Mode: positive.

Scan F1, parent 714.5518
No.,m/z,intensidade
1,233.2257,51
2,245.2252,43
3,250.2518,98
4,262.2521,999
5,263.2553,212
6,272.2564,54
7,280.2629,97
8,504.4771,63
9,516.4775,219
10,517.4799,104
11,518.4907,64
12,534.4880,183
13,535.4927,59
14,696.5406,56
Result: Fragments: 534.4880 C34H64NO3+, 516.4775 C34H62NO2+, 262.2521 C18H32N+. A weak lead: HexCer 34:2;O3, C40H75NO9, [M+H]+. Confidence 0.53. Observed at 588 s.

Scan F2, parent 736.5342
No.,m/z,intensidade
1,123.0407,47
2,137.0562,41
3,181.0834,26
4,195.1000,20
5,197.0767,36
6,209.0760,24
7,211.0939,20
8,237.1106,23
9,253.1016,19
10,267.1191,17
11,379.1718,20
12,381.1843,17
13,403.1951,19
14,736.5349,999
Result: Ion formula probably C40H75NNaO9+. This scan alone may not settle the call. Confidence 0.77. Observed at 590 s.

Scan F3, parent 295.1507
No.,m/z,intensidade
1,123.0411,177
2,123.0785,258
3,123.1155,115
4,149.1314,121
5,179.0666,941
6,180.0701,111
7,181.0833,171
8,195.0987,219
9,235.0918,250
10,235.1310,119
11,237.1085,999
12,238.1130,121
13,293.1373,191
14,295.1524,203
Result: Ranked ion formulas (unconfirmed): C16H23O5+ (89% of fragment height). Observed at 620 s.

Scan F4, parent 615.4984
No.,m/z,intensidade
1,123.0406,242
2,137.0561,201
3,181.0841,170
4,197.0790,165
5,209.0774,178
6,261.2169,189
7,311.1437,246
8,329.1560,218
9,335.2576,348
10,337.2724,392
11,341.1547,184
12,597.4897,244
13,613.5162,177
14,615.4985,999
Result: Fragments: 337.2724 C21H37O3+, 335.2576 C21H35O3+, 261.2169 C18H29O+. Ion formula probably C39H67O5+. Confidence 0.57. Observed at 621 s.

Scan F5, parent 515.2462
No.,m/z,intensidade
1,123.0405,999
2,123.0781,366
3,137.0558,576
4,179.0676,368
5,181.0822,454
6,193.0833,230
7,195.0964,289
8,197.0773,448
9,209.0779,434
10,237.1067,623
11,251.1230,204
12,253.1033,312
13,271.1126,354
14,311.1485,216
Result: Ion formula probably C23H40NaO11+. This scan alone may not settle the call. Confidence 0.69. Observed at 621 s.

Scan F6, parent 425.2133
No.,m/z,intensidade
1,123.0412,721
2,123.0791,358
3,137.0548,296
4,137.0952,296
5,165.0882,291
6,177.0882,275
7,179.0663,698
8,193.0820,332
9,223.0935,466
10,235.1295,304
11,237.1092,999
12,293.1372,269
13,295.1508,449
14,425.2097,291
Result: Ion C20H34NaO8+, likely [M+Na]+ of C20H34O8; structure open. This scan alone may not settle the call. Confidence 0.86. Observed at 623 s.

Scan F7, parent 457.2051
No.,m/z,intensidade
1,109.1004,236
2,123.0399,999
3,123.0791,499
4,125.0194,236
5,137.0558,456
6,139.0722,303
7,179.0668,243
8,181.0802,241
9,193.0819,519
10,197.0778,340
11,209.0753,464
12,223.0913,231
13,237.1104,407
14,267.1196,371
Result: Fragments: 237.1104 C13H17O4+, 209.0753 C9H14NaO4+, 137.0558 C6H10NaO2+, 123.0791 C8H11O+. Ion C20H34NaO10+, likely [M+Na]+ of C20H34O10; structure open. Confidence 0.82. Observed at 635 s.

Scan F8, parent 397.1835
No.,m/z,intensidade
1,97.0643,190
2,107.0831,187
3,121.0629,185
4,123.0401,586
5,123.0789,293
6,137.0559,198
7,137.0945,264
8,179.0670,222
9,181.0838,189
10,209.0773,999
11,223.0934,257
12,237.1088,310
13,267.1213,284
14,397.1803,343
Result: Ion C18H30NaO8+, likely [M+Na]+ of C18H30O8; structure open. This scan alone may not settle the call. Confidence 0.76. Observed at 637 s.

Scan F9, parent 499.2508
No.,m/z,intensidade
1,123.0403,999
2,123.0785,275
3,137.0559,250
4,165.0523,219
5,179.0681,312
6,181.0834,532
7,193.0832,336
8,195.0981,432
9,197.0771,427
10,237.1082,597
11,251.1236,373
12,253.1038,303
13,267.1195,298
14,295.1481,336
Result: Ranked ion formulas (unconfirmed): C23H40NaO10+ (100% of fragment height). Observed at 638 s.

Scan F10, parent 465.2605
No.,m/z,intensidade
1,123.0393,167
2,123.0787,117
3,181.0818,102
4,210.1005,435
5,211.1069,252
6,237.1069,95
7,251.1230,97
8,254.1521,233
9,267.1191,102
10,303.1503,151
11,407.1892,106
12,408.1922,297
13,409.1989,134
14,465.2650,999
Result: Neutral losses: C4H8 to 409.1989. Observed at 640 s.

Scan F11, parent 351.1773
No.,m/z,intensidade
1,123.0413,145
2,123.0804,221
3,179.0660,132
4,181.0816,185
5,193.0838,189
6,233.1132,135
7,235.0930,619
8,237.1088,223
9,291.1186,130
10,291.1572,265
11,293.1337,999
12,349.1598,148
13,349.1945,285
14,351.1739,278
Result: Main product ions: 235.0930 C11H16NaO4+, 123.0804 C8H11O+. Ion C17H28NaO6+, likely [M+Na]+ of C17H28O6; structure open. Confidence 0.80. Observed at 643 s.

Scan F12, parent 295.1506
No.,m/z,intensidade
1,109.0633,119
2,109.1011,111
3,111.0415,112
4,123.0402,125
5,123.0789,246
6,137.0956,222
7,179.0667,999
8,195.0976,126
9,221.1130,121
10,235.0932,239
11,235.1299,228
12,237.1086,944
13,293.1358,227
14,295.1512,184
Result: Ion formula probably C23H19+. Possibly formed in the source. Some main peaks are unassigned, so the spectrum may be mixed. Observed at 651 s.

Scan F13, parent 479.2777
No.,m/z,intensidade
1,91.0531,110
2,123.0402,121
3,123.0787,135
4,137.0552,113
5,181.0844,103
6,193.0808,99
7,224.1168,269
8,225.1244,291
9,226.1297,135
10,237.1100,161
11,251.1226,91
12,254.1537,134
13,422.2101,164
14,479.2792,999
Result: Not annotated. Observed at 652 s.

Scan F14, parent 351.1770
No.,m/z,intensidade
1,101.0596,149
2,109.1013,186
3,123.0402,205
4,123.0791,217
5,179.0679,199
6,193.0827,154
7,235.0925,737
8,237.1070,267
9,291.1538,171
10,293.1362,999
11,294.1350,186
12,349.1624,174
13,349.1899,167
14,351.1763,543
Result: Fragments: 235.0925 C11H16NaO4+, 123.0791 C8H11O+, 109.1013 C8H13+, 101.0596 C5H9O2+. Ion C17H28NaO6+, likely [M+Na]+ of C17H28O6; structure open. Confidence 0.70. Observed at 674 s.

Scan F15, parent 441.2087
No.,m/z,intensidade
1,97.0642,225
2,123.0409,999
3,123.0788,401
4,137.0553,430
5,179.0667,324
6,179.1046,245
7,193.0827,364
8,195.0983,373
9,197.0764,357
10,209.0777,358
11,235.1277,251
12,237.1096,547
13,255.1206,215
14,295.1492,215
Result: Ranked ion formulas (unconfirmed): C20H34NaO9+ (100% of fragment height). Neutral losses: C6H10O4 to 295.1492. Observed at 683 s.

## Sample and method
Source given for the study: food metagenome
Acquired on: maXis
Extract: ethanol
Material: food and beverage
Method: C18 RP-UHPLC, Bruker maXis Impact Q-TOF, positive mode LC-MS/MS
Project: Global Foodomics dataset 3500
